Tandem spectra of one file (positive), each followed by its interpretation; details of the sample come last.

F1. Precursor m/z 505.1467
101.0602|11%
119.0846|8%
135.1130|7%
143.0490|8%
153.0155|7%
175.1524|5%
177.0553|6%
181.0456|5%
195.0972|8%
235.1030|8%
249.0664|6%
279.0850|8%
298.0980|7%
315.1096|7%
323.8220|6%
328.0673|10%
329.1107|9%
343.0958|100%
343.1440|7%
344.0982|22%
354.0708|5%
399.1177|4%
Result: Losses from the precursor: C6H10O5 to 343.0958. By mass alone: 135.1130 C5H15N2O2+, 119.0846 C9H11+. No formula scored well. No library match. RT 7.7 min.

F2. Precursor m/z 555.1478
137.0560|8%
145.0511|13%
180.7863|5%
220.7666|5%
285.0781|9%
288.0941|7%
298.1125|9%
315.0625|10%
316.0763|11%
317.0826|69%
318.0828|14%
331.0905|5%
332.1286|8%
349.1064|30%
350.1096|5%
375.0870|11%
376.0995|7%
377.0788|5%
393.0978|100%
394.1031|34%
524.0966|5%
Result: Losses from the precursor: C6H10O5 to 393.0978, C6H12O6 to 375.0870. No formula scored well. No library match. RT 11.9 min.

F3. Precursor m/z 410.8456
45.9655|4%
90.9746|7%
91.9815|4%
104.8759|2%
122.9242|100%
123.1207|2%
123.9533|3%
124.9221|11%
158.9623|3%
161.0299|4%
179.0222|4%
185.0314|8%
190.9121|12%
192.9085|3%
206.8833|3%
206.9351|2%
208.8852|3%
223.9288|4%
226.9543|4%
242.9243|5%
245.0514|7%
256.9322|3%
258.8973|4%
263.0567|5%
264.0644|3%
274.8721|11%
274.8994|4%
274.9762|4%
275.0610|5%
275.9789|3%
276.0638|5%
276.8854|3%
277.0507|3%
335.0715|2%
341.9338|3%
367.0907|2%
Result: Reads as inorganic or metal-containing ion. Estimated probability 0.65. RT 1.2 min.

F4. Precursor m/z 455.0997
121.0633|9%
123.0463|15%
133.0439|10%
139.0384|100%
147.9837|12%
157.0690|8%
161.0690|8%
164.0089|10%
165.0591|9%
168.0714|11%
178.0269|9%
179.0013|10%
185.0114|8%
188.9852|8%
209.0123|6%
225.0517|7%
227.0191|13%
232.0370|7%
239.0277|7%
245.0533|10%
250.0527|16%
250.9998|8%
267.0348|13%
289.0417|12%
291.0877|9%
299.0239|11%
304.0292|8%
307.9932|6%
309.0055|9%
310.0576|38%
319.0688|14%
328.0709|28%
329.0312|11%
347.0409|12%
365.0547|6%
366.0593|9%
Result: By mass alone: 139.0384 C7H7O3+. Formula candidates: C21H19N4O6S+, score 0.19. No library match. RT 5.6 min.

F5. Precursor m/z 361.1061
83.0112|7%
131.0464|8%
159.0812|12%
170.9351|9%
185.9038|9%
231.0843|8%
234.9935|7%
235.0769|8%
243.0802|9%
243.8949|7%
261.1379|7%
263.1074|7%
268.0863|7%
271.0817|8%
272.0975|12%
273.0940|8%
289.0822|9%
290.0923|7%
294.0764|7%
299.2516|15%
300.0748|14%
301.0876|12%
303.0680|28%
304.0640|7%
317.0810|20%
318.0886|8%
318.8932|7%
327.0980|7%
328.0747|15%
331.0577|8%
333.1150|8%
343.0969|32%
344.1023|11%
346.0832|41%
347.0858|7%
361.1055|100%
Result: Ion formula C22H17O5+; adduct and structure open. A better scan would help confirm this. RT 11.2 min.

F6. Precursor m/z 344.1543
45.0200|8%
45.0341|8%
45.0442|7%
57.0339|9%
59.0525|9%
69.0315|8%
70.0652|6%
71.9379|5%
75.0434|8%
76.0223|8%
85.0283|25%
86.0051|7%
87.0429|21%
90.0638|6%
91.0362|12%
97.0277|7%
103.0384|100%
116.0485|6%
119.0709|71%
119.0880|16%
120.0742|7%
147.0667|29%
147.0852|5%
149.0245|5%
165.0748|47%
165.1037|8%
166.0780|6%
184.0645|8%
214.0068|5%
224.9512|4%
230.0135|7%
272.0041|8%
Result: By mass alone: 116.0485 C8H6N+, 103.0384 C4H7O3+, 85.0283 C4H5O2+, 75.0434 C3H7O2+, 70.0652 C4H8N+, 57.0339 C3H5O+. No formula scored well. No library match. RT 2.6 min.

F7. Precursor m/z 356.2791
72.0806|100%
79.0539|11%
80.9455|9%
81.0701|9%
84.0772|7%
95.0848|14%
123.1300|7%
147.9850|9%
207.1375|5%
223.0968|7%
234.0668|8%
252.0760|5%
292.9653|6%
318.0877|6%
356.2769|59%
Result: C20H38NO4+; most likely C20H37NO4 as [M+H]+. No structure assigned. A better scan would help confirm this. Estimated probability 0.78. RT 8.8 min.
Assigned peaks: m/z 356.2769 precursor | m/z 95.0848 C7H11+ | m/z 81.0701 C6H9+ | m/z 79.0539 C6H7+ | m/z 72.0806 C4H10N+
Candidates for C20H37NO4 [M+H]+, with the chance of each: COC(=O)CCCCCCCC(=O)OC1CC(C)(C)N(C)C(C)(C)C1, p=0.28 | CN1C(C)(C)CC(OC(=O)CCCCCCCCC(=O)O)CC1(C)C, p=0.23 | something else, p=0.49

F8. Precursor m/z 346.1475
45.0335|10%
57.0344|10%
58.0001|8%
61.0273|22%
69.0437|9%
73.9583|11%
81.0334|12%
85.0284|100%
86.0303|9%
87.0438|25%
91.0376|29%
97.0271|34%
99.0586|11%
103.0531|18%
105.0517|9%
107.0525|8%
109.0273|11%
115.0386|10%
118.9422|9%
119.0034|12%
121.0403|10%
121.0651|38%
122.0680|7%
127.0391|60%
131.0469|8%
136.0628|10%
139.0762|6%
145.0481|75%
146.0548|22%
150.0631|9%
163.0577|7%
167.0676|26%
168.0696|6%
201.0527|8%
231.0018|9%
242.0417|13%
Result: C15H24NO8+; most likely C15H20O8 as [M+NH4]+. No structure assigned. A better scan would help confirm this. Estimated probability 0.83. RT 5.5 min.
Assigned peaks: m/z 242.0417 C10H10O7+• | m/z 127.0391 C6H7O3+ | m/z 121.0651 C8H9O+ | m/z 115.0386 C5H7O3+ | m/z 109.0273 C6H5O2+ | m/z 103.0531 C8H7+ | m/z 87.0438 C4H7O2+ | m/z 85.0284 C4H5O2+ | m/z 81.0334 C5H5O+ | m/z 61.0273 C2H5O2+ | m/z 45.0335 C2H5O+

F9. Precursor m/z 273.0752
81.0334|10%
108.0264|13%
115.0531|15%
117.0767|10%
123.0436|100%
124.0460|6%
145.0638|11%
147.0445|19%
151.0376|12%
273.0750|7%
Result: C15H13O5+; most likely C15H12O5 as [M+H]+. No structure assigned. Estimated probability 0.87. RT 8.8 min.
Assigned peaks: m/z 273.0750 precursor | m/z 151.0376 C8H7O3+ | m/z 147.0445 C9H7O2+ | m/z 145.0638 C10H9O+ | m/z 123.0436 C7H7O2+ | m/z 115.0531 C9H7+ | m/z 81.0334 C5H5O+

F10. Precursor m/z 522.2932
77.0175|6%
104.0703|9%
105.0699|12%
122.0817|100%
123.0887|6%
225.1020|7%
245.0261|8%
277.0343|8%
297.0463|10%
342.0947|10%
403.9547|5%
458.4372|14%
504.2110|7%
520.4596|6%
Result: By mass alone: 105.0699 C8H9+, 104.0703 C4H10NO2+. No formula scored well. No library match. RT 15.8 min.

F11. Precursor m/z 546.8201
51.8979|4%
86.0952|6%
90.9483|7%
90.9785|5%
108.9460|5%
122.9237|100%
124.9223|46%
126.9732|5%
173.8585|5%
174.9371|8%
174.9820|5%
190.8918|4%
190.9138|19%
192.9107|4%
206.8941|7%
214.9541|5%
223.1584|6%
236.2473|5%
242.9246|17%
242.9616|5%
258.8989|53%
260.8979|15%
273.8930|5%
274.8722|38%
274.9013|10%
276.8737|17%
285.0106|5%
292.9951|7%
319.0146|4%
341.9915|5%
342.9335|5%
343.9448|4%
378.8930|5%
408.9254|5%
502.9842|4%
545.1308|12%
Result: Reads as inorganic or metal-containing ion. Estimated probability 0.65. RT 1.2 min.

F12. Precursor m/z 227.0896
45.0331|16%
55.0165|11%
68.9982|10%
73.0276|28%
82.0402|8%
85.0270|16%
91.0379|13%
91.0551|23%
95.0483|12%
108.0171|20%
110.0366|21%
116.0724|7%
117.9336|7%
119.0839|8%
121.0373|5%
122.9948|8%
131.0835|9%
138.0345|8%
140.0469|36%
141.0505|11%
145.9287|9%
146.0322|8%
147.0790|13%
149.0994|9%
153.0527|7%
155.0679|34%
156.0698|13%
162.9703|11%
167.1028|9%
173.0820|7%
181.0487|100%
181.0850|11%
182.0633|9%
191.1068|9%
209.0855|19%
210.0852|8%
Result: Tentatively COc1cc(C(=O)CCO)cc(OC)c1O (C11H14O5, [M+H]+). Class: Organooxygen compounds. A better scan would help confirm this. Estimated probability 0.61. RT 4.2 min.
Assigned peaks: m/z 181.0850 C10H13O3+ (CH2O2 lost) | m/z 181.0487 C9H9O4+ (C2H6O lost) | m/z 140.0469 C7H8O3+• | m/z 110.0366 C6H6O2+• | m/z 95.0483 C6H7O+ | m/z 91.0379 C3H7O3+ | m/z 73.0276 C3H5O2+ | m/z 45.0331 C2H5O+
Candidates for C11H14O5 [M+H]+, with the chance of each: COc1cc(C(=O)CCO)cc(OC)c1O, p=0.61 | something else, p=0.39

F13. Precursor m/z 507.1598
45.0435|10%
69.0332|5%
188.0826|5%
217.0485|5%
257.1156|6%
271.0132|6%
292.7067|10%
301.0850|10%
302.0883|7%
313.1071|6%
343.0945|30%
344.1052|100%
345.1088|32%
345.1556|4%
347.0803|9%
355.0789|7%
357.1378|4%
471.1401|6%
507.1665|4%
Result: By mass alone: 69.0332 C4H5O+. Formula candidates: C24H31N2O6S2+, score 0.14. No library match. RT 10.6 min.

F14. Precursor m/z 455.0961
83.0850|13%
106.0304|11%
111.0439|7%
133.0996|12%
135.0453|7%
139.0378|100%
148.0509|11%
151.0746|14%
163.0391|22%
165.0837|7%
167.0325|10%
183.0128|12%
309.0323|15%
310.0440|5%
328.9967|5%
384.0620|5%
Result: By mass alone: 111.0439 C6H7O2+, 83.0850 C6H11+. No formula scored well. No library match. RT 8.7 min.

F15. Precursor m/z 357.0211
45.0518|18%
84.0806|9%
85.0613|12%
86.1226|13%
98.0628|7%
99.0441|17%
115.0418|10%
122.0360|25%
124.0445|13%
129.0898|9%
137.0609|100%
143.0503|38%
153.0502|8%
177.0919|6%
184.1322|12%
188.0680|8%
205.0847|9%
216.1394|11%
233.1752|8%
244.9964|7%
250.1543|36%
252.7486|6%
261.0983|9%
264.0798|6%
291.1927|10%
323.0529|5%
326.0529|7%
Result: Best ion formula, uncertain: C15H15Cl2N2O2S+. RT 6.5 min.

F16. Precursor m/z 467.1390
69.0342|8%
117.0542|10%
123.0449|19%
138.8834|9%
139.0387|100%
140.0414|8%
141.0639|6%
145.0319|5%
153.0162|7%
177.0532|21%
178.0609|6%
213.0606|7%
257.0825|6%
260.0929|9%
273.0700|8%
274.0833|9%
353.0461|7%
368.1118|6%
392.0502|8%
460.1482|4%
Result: By mass alone: 139.0387 C7H7O3+, 117.0542 C5H9O3+. No formula scored well. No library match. RT 9.7 min.

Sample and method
Organism or sample type: Nepenthes x ventrata
Instrument: Bruker Daltonics maXis series
Sample: time: 72 h; extract: polar (methanol buffer); method: concentrated injection, positive mode; material: leaf blade; treatment: fed Drosophila melanogaster
Study: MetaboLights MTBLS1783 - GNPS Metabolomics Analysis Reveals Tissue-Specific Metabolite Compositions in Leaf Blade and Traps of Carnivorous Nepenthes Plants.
